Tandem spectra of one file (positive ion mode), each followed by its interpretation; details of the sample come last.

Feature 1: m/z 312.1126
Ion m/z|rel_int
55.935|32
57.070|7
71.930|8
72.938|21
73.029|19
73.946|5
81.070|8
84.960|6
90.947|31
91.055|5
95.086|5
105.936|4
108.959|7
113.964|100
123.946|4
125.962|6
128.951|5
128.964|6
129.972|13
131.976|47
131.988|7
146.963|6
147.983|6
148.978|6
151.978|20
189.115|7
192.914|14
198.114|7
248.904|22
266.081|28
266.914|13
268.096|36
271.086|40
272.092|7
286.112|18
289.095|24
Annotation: Fragments with one fitting formula: 81.070 C6H9+, 73.029 C3H5O2+, 57.070 C4H9+. Formula: undetermined. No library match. RT 279 s.

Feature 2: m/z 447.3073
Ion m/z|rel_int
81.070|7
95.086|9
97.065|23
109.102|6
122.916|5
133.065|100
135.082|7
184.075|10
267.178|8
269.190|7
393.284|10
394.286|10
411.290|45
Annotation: Tentative composition C27H43O5+. This scan alone may not settle the call. (p = 0.72). RT 279 s.
Peak formulas, by exact mass: 81.070 = C6H9+; 95.086 = C7H11+; 97.065 = C6H9O+; 109.102 = C8H13+; 133.065 = C9H9O+; 269.190 = C19H25O+; 411.290 = C27H39O3+ loss of 2 H2O
Chance of each structure for C27H42O5 [M+H]+: 7alpha,12alpha-dihydroxy-3-oxocholest-4-en-27-oic acid, CC(CCCC(C)C1CCC2C3C(O)CC4=CC(=O)CCC4(C)C3CC(O)C12C)C(=O)O, p=0.43; CC(CCC(=O)C(C)(C)O)C1CCC2C3C(O)CC4=CC(=O)CCC4(C)C3CC(O)C12C, p=0.03; not listed, p=0.54

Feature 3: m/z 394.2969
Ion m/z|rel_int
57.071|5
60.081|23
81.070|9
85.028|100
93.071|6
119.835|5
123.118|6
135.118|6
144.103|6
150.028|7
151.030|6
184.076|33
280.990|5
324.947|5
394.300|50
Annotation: Fragments with one fitting formula: 93.071 C7H9+, 85.028 C4H5O2+, 81.070 C6H9+, 60.081 C3H10N+, 57.071 C4H9+. Commonly read as 85.028 (the acylcarnitine marker), though other structures fit. Candidate ion formulas, none certain: C23H40NO4+ 0.27; C20H44NO4S+ 0.10. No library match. RT 280 s.

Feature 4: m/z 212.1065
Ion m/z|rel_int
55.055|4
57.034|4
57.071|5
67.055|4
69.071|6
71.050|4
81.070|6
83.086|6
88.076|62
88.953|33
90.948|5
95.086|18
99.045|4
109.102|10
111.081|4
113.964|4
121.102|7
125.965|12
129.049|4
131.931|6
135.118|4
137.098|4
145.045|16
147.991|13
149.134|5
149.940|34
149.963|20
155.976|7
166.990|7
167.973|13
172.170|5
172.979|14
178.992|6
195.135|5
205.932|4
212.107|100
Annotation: Tentative composition C14H14NO+. May be an in-source fragment. RT 281 s.

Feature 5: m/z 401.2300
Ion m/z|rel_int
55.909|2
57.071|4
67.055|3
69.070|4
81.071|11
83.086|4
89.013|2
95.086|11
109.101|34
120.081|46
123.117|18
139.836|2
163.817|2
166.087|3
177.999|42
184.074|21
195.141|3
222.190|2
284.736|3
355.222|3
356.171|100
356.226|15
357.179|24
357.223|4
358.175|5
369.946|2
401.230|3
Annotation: Neutral losses: C2H7N to 356.171. Fragments with one fitting formula: 123.117 C9H15+, 120.081 C8H10N+, 109.101 C8H13+, 95.086 C7H11+, 81.071 C6H9+. Commonly read as 120.081 (phenylalanine immonium), though other structures fit. Formula: undetermined. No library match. RT 282 s.

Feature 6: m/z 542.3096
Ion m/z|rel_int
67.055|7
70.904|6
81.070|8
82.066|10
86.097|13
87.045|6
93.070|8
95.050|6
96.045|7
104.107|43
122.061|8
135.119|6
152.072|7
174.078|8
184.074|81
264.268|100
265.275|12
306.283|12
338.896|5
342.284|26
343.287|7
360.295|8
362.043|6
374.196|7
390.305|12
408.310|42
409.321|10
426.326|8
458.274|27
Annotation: Tentative composition C24H49NO10P+. This scan alone may not settle the call. (p = 0.71). RT 282 s.
Peak formulas, by exact mass: 67.055 = C5H7+; 81.070 = C6H9+; 82.066 = C5H8N+; 86.097 = C5H12N+; 87.045 = C4H7O2+; 93.070 = C7H9+; 95.050 = C6H7O+; 96.045 = C5H6NO+; 104.107 = C5H14NO+; 122.061 = C7H8NO+; 184.074 = C5H15NO4P+; 264.268 = C18H34N+; 374.196 = C14H33NO8P+

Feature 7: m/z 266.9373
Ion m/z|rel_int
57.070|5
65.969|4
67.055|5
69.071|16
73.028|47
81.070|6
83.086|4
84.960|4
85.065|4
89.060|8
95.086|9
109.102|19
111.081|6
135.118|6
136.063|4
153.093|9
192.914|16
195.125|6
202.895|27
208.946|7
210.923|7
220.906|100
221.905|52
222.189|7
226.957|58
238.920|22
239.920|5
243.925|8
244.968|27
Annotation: Reads as inorganic or metal-containing ion. (p = 0.80). RT 282 s.

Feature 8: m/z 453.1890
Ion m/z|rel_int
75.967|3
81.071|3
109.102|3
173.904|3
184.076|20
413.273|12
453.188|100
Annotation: Fragments with one fitting formula: 109.102 C8H13+, 81.071 C6H9+. Formula: undetermined. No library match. RT 283 s.

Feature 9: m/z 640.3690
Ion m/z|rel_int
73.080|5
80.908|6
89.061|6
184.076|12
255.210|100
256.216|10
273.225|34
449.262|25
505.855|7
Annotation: Tentative composition C33H54NO11+. (p = 0.64). RT 284 s.
Peak formulas, by exact mass: 89.061 = C4H9O2+; 184.076 = C12H10NO+; 255.210 = C19H27+

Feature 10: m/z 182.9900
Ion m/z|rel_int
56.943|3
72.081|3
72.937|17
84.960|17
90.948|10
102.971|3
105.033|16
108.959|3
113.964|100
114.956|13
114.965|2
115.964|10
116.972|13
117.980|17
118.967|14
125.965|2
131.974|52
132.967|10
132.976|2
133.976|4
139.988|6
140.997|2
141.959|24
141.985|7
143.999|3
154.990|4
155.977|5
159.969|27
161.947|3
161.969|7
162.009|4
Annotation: Reads as inorganic or metal-containing ion. (p = 0.80). RT 285 s.

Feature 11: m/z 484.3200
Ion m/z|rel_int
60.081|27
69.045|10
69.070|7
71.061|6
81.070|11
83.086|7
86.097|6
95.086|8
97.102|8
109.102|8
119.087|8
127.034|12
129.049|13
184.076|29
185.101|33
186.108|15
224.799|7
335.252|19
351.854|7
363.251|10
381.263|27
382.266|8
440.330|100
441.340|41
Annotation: Neutral losses: CO2 to 440.330. Fragments with one fitting formula: 109.102 C8H13+, 97.102 C7H13+, 95.086 C7H11+, 86.097 C5H12N+, 83.086 C6H11+, 81.070 C6H9+, 71.061 C3H7N2+, 69.070 C5H9+, 69.045 C3H5N2+, 60.081 C3H10N+. Formula: undetermined. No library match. RT 285 s.

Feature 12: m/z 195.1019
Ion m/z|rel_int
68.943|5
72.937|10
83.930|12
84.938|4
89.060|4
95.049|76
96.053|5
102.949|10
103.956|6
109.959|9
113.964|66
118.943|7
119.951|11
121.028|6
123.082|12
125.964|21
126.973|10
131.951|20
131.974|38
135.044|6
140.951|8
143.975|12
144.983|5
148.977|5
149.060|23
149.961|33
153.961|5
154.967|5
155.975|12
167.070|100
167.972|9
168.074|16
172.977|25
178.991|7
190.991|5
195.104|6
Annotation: [M+H]+ of C11H14O3; a weak lead is Ethyl 4-ethoxybenzoate, CCOC(=O)c1ccc(OCC)cc1 or something close to it. Much of the strong signal is not assigned to this ion. RT 286 s.

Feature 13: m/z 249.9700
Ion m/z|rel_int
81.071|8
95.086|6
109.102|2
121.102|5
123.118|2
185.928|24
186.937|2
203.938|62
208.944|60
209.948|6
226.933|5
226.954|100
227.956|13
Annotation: Formula: undetermined. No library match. RT 286 s.

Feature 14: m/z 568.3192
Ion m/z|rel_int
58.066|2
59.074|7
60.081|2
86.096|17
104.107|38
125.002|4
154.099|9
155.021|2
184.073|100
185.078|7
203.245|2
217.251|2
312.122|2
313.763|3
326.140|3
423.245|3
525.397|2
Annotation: Tentatively the lipid PC 18:1;O2 (C26H50NO10P, [M+H]+). (p = 0.65). RT 287 s.
Peak formulas, by exact mass: 86.096 = C5H12N+; 104.107 = C5H14NO+; 184.073 = C5H15NO4P+

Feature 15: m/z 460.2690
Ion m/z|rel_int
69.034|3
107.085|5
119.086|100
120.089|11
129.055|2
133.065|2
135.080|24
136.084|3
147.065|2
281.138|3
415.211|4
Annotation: Fragments with one fitting formula: 119.086 C9H11+. Formula: undetermined. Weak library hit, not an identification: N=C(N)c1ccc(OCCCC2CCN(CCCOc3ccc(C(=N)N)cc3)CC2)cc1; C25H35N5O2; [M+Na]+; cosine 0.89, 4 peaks. RT 287 s.

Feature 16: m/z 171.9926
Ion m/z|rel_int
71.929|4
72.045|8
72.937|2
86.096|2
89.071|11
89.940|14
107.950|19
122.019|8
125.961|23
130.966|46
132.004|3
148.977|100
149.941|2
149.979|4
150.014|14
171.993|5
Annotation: Reads as inorganic or metal-containing ion. (p = 0.80). RT 287 s.

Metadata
Species: Homo sapiens
Instrument: Q Exactive
Preparation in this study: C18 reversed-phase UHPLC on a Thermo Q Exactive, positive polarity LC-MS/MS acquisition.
Material: blood plasma
Method: C18 RP-UHPLC, positive mode, Q Exactive
Study: ONR HumanStudy
Keywords: Sleep
Repository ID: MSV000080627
